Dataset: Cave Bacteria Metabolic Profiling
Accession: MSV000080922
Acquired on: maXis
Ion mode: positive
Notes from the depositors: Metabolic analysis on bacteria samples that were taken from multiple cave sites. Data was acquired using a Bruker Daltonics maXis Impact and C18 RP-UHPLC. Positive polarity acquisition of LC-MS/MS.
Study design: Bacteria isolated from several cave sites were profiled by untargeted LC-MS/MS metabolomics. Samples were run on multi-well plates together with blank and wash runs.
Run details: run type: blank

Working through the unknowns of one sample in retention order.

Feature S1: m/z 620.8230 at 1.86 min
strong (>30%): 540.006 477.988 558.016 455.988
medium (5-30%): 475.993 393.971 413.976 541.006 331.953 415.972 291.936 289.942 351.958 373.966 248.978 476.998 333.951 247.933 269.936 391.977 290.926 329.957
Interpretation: Likely inorganic or metal-containing ion.

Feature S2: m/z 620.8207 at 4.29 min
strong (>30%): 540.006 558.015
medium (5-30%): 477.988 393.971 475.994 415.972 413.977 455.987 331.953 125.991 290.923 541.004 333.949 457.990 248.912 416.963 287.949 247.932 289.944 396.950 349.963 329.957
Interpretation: Likely inorganic or metal-containing ion.

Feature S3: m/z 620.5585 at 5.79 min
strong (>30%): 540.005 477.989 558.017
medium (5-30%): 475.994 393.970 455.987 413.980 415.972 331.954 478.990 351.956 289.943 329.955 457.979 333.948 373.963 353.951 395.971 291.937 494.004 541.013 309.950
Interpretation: Likely inorganic or metal-containing ion.

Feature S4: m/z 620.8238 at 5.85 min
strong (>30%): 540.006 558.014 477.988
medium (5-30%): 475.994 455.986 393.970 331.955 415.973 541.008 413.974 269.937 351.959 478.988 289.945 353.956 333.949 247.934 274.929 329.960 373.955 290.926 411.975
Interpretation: Likely inorganic or metal-containing ion.

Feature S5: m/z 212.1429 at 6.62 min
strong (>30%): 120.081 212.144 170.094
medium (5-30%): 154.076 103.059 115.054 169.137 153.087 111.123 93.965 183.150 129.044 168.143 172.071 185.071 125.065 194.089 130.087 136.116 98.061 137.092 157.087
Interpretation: Best ion formula, uncertain: C15H18N+. Much of the strong signal is not assigned to this ion.

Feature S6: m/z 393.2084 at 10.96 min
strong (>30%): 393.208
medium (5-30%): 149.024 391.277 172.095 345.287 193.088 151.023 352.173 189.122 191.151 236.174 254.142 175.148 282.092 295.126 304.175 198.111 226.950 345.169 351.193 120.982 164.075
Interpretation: Not annotated.
